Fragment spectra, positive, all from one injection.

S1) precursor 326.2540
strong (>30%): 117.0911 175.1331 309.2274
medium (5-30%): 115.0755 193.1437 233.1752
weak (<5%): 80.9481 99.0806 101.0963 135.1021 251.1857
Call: Tentatively PPG (5), CC(O)COC(C)COC(C)COC(C)COC(C)CO or a related isomer (C15H32O6, [M+NH4]+). RT = 5.4 min.
Assigned peaks: 99.0806 C6H11O+; 115.0755 C6H11O2+; 117.0911 C6H13O2+; 175.1331 C9H19O3+ (C6H17NO3 lost); 193.1437 C9H21O4+ (C6H15NO2 lost); 233.1752 C12H25O4+ (C3H11NO2 lost); 251.1857 C12H27O5+ (C3H9NO lost); 309.2274 C15H33O6+ (NH3 lost)
Chance of each structure for C15H32O6 [M+NH4]+: PPG (5), CC(O)COC(C)COC(C)COC(C)COC(C)CO (0.33); OCCCOCCCOCCCOCCCOCCCO (0.22); CC(O)COCC(C)OCC(C)OCC(C)OCC(C)O (in silico) (0.06); CC(O)COC(C)COCC(C)OCC(C)OCC(C)O (0.04); CC(O)COCC(C)OC(C)COCC(C)OC(C)CO (0.03); something else (0.32)

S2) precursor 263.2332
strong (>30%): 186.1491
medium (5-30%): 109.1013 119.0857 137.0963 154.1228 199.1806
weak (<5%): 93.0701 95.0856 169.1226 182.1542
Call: Ion formula probably C13H31N2O3+. Another ion of the same compound would help confirm this. RT = 5.7 min.
Assigned peaks: 95.0856 C7H11+ (C6H20N2O3 lost); 109.1013 C8H13+ (C5H18N2O3 lost); 119.0857 C9H11+ (C4H20N2O3 lost); 137.0963 C9H13O+ (C4H18N2O2 lost); 186.1491 C10H20NO2+ (C3H11NO lost); 199.1806 C11H23N2O+ (C2H8O2 lost)

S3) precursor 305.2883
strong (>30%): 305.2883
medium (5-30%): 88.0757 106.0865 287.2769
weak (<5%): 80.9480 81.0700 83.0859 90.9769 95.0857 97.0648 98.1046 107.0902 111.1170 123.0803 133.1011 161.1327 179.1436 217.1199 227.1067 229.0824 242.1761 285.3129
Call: Ion formula probably C17H38NO3+. What was isolated is the M+1 isotope of that ion. RT = 5.8 min

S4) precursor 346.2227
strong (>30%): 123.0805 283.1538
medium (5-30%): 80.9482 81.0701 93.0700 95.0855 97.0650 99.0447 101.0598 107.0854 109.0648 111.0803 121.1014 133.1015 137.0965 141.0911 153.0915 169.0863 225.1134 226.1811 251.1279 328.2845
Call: Ion formula probably C17H32NO6+. RT = 5.7 min.
Assigned peaks: 81.0701 C6H9+; 93.0700 C7H9+; 95.0855 C7H11+; 97.0650 C6H9O+; 99.0447 C5H7O2+; 101.0598 C5H9O2+; 107.0854 C8H11+; 109.0648 C7H9O+; 111.0803 C7H11O+; 121.1014 C9H13+; 133.1015 C10H13+; 137.0965 C9H13O+; 141.0911 C8H13O2+; 153.0915 C9H13O2+ (C8H19NO4 lost); 169.0863 C9H13O3+ (C8H19NO3 lost); 226.1811 C13H24NO2+ (C4H8O4 lost); 251.1279 C14H19O4+ (C3H13NO2 lost); 283.1538 C15H23O5+ (C2H9NO lost)

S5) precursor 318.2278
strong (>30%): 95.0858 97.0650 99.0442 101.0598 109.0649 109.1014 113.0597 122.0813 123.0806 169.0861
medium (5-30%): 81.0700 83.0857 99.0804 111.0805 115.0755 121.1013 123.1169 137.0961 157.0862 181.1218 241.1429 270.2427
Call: Ion formula probably C16H32NO5+. RT = 6.4 min.
Assigned peaks: 81.0700 C6H9+; 83.0857 C6H11+; 95.0858 C7H11+; 97.0650 C6H9O+; 99.0442 C5H7O2+; 99.0804 C6H11O+; 101.0598 C5H9O2+; 109.0649 C7H9O+; 109.1014 C8H13+; 111.0805 C7H11O+; 113.0597 C6H9O2+; 115.0755 C6H11O2+; 121.1013 C9H13+ (C7H19NO5 lost); 122.0813 C4H12NO3+ (C12H20O2 lost); 123.1169 C9H15+ (C7H17NO5 lost); 137.0961 C9H13O+ (C7H19NO4 lost); 157.0862 C8H13O3+ (C8H19NO2 lost); 169.0861 C9H13O3+ (C7H19NO2 lost); 241.1429 C13H21O4+ (C3H11NO lost)

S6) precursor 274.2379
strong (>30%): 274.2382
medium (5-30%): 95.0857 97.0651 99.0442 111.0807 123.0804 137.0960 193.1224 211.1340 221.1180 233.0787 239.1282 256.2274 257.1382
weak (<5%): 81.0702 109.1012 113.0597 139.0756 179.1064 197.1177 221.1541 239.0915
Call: Ion formula probably C15H32NO3+. RT = 5.7 min.
Assigned peaks: 81.0702 C6H9+ (C9H23NO3 lost); 95.0857 C7H11+ (C8H21NO3 lost); 97.0651 C6H9O+ (C9H23NO2 lost); 99.0442 C5H7O2+ (C10H25NO lost); 109.1012 C8H13+ (C7H19NO3 lost); 111.0807 C7H11O+ (C8H21NO2 lost); 113.0597 C6H9O2+ (C9H23NO lost); 137.0960 C9H13O+ (C6H19NO2 lost); 139.0756 C8H11O2+ (C7H21NO lost); 256.2274 C15H30NO2+ (H2O lost); 274.2382 precursor

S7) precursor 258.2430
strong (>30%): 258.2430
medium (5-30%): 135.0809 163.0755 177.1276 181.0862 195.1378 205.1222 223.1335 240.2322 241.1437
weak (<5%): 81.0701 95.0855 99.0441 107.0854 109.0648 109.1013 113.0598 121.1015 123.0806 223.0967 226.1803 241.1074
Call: Ion formula probably C15H32NO2+. RT = 5.8 min

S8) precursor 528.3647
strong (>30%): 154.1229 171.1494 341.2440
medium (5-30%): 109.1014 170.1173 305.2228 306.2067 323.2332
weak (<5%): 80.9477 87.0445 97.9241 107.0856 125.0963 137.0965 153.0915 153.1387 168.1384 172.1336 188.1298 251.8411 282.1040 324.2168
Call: Small ions: 171.1494 C9H19N2O+, 170.1173 C9H16NO2+, 154.1229 C9H16NO+, 109.1014 C8H13+. Tentative formulas, best first: C27H50N3O7+ (94% of fragment height). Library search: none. RT = 6.5 min

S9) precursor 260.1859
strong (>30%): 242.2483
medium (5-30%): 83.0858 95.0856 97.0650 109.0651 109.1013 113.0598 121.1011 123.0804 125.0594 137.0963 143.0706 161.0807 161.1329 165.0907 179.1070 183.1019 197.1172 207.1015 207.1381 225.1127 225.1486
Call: C13H26NO4+; most likely C13H22O4 as [M+NH4]+. No structure assigned. RT = 5.9 min

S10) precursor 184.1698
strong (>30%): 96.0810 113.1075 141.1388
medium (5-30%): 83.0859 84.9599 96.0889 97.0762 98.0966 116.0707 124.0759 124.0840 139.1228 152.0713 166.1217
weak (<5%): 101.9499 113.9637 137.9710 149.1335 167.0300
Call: Composition C11H22NO+; not identified further. This scan alone may not settle the call. Some main peaks are unassigned, so the spectrum may be mixed. RT = 6.5 min

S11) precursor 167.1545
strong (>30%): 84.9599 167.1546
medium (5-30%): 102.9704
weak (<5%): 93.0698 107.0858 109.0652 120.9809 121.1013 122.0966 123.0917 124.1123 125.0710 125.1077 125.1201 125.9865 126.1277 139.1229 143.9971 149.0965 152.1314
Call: Composition C10H19N2+; not identified further. Another ion of the same compound would help confirm this. RT = 6.5 min

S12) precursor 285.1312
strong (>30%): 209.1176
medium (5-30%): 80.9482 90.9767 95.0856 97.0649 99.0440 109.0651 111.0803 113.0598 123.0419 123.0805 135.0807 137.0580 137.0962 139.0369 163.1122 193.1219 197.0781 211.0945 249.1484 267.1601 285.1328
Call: Ion formula probably C12H22NaO6+. RT = 6.0 min.
Assigned peaks: 95.0856 C7H11+ (C5H11NaO6 lost); 97.0649 C6H9O+ (C6H13NaO5 lost); 99.0440 C5H7O2+ (C7H15NaO4 lost); 109.0651 C7H9O+ (C5H13NaO5 lost); 111.0803 C7H11O+ (C5H11NaO5 lost); 113.0598 C6H9O2+ (C6H13NaO4 lost); 123.0419 C5H8NaO2+ (C7H14O4 lost); 135.0807 C9H11O+ (C3H11NaO5 lost); 137.0580 C6H10NaO2+ (C6H12O4 lost); 137.0962 C9H13O+ (C3H9NaO5 lost); 139.0369 C5H8NaO3+ (C7H14O3 lost); 163.1122 C11H15O+ (CH7NaO5 lost); 193.1219 C12H17O2+ (H5NaO4 lost); 197.0781 C8H14NaO4+ (C4H8O2 lost); 209.1176 C12H17O3+ (H5NaO3 lost); 211.0945 C9H16NaO4+ (C3H6O2 lost); 285.1328 precursor

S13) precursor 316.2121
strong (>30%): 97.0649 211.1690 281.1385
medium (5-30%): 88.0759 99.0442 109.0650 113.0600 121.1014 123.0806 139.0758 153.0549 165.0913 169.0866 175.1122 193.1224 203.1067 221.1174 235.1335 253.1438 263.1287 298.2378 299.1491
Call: Ion formula probably C16H30NO5+. RT = 5.2 min.
Assigned peaks: 97.0649 C6H9O+; 99.0442 C5H7O2+; 109.0650 C7H9O+; 113.0600 C6H9O2+; 121.1014 C9H13+ (C7H17NO5 lost); 139.0758 C8H11O2+ (C8H19NO3 lost); 153.0549 C8H9O3+ (C8H21NO2 lost); 165.0913 C10H13O2+ (C6H17NO3 lost); 169.0866 C9H13O3+ (C7H17NO2 lost); 203.1067 C13H15O2+ (C3H15NO3 lost); 211.1690 C13H23O2+ (C3H7NO3 lost); 221.1174 C13H17O3+ (C3H13NO2 lost); 235.1335 C14H19O3+ (C2H11NO2 lost); 253.1438 C14H21O4+ (C2H9NO lost)

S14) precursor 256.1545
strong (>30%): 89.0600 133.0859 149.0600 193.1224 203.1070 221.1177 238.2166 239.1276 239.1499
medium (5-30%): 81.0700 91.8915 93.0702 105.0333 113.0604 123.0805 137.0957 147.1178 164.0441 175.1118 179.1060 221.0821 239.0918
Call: Ion formula probably C13H22NO4+. RT = 5.6 min.
Assigned peaks: 81.0700 C6H9+ (C7H13NO4 lost); 89.0600 C4H9O2+ (C9H13NO2 lost); 93.0702 C7H9+ (C6H13NO4 lost); 105.0333 C7H5O+ (C6H17NO3 lost); 113.0604 C6H9O2+ (C7H13NO2 lost); 133.0859 C6H13O3+ (C7H9NO lost); 137.0957 C9H13O+ (C4H9NO3 lost); 147.1178 C11H15+ (C2H7NO4 lost); 175.1118 C12H15O+ (CH7NO3 lost); 179.1060 C11H15O2+ (C2H7NO2 lost); 193.1224 C12H17O2+ (CH5NO2 lost); 203.1070 C13H15O2+ (2 H2O + NH3 lost); 221.1177 C13H17O3+ (H2O + NH3 lost); 239.1276 C13H19O4+ (NH3 lost)

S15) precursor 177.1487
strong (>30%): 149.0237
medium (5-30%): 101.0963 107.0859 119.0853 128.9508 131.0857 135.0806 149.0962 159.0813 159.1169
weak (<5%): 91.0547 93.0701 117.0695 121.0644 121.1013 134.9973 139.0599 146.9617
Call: C9H21O3+; most likely C9H20O3 as [M+H]+. No structure assigned. Some main peaks are unassigned, so the spectrum may be mixed. RT = 5.5 min

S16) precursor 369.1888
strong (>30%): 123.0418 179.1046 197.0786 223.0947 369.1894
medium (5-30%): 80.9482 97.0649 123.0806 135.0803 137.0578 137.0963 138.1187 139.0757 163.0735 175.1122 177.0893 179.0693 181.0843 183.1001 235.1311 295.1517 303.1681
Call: C17H30NaO7+; most likely C17H30O7 as [M+Na]+. No structure assigned. RT = 6.1 min.
Assigned peaks: 97.0649 C6H9O+; 123.0418 C5H8NaO2+; 135.0803 C9H11O+; 137.0578 C6H10NaO2+; 137.0963 C9H13O+; 139.0757 C8H11O2+; 163.0735 C8H12NaO2+; 175.1122 C12H15O+ (C5H15NaO6 lost); 177.0893 C9H14NaO2+ (C8H16O5 lost); 179.1046 C9H16NaO2+ (C8H14O5 lost); 181.0843 C8H14NaO3+ (C9H16O4 lost); 183.1001 C8H16NaO3+ (C9H14O4 lost); 197.0786 C8H14NaO4+ (C9H16O3 lost); 223.0947 C10H16NaO4+ (C7H14O3 lost); 235.1311 C12H20NaO3+ (C5H10O4 lost); 295.1517 C14H24NaO5+ (C3H6O2 lost); 369.1894 precursor

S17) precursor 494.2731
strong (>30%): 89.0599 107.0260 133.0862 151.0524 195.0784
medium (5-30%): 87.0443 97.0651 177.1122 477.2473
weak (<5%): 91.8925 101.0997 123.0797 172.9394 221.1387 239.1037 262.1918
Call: Tentatively OCCOCCOCCOCCOCCOCCOCCOCCOCCOCCCl (C20H41ClO10, [M+NH4]+). Class: Organooxygen compounds. RT = 5.3 min.
Assigned peaks: 87.0443 C4H7O2+; 89.0599 C4H9O2+; 97.0651 C6H9O+; 107.0260 C4H8ClO+; 133.0862 C6H13O3+; 151.0524 C6H12ClO2+; 177.1122 C8H17O4+; 195.0784 C8H16ClO3+; 221.1387 C10H21O5+; 477.2473 C20H42ClO10+ (NH3 lost)
Chance of each structure for C20H41ClO10 [M+NH4]+: OCCOCCOCCOCCOCCOCCOCCOCCOCCOCCCl (0.67); something else (0.33)

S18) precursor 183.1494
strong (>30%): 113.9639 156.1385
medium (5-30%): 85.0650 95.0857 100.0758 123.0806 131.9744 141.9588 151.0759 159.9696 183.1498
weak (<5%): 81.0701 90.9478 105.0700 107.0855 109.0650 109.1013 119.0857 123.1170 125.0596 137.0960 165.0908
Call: C10H19N2O+; most likely C10H18N2O as [M+H]+. No structure assigned. RT = 5.8 min.
Assigned peaks: 85.0650 C5H9O+ (C5H10N2 lost); 95.0857 C7H11+ (C3H8N2O lost); 100.0758 C5H10NO+ (C5H9N lost); 105.0700 C8H9+ (C2H10N2O lost); 156.1385 C9H18NO+ (HCN lost); 183.1498 precursor

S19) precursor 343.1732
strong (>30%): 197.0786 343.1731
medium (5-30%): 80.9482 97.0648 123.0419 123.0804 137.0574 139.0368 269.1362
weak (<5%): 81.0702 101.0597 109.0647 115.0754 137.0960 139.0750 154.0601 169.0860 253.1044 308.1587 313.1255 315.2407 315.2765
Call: Ion formula probably C15H28NaO7+. RT = 5.8 min.
Assigned peaks: 97.0648 C6H9O+; 123.0419 C5H8NaO2+; 137.0574 C6H10NaO2+; 139.0368 C5H8NaO3+; 139.0750 C8H11O2+; 197.0786 C8H14NaO4+ (C7H14O3 lost); 269.1362 C12H22NaO5+ (C3H6O2 lost); 343.1731 precursor

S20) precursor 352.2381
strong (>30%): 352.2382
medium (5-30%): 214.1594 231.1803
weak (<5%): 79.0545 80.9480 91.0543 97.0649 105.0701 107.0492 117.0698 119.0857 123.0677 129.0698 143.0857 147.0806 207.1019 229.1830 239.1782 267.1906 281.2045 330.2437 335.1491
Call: Small ions: 143.0857 C11H11+, 129.0698 C10H9+, 119.0857 C9H11+, 117.0698 C9H9+, 107.0492 C7H7O+, 105.0701 C8H9+, 97.0649 C6H9O+, 91.0543 C7H7+, 79.0545 C6H7+. Often a marker: 91.0543 (benzyl or tropylium); isomers are possible. Formula: undetermined. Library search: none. RT = 6.3 min

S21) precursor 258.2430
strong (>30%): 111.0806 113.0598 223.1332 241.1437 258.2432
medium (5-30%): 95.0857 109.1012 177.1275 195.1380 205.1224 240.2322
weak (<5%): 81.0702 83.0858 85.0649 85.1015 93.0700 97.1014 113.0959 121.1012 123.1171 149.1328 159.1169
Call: Ion formula probably C15H32NO2+. RT = 6.4 min.
Assigned peaks: 81.0702 C6H9+ (C9H23NO2 lost); 85.1015 C6H13+ (C9H19NO2 lost); 95.0857 C7H11+ (C8H21NO2 lost); 109.1012 C8H13+ (C7H19NO2 lost); 111.0806 C7H11O+ (C8H21NO lost); 113.0598 C6H9O2+ (C9H23N lost); 121.1012 C9H13+ (C6H19NO2 lost); 240.2322 C15H30NO+ (H2O lost); 258.2432 precursor

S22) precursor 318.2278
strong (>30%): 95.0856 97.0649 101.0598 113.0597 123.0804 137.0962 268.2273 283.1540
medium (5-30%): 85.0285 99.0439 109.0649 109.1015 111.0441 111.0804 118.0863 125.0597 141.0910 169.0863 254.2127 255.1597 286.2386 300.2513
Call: Ion formula probably C16H32NO5+. RT = 5.7 min.
Assigned peaks: 85.0285 C4H5O2+; 95.0856 C7H11+; 97.0649 C6H9O+; 99.0439 C5H7O2+; 101.0598 C5H9O2+; 109.0649 C7H9O+; 109.1015 C8H13+; 111.0441 C6H7O2+; 111.0804 C7H11O+; 113.0597 C6H9O2+; 125.0597 C7H9O2+ (C9H23NO3 lost); 137.0962 C9H13O+ (C7H19NO4 lost); 141.0910 C8H13O2+ (C8H19NO3 lost); 169.0863 C9H13O3+ (C7H19NO2 lost); 254.2127 C15H28NO2+ (CH2O2 + H2O lost); 255.1597 C14H23O4+ (C2H9NO lost)

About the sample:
Source given for the study: Ocean Environmental Samples
Acquired on: Q Exactive
Study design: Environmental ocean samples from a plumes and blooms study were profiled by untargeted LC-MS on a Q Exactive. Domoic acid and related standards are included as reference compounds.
Method: Q Exactive LC-MS
Title: 220420 PlumesBlooms EnvMetabOrbi
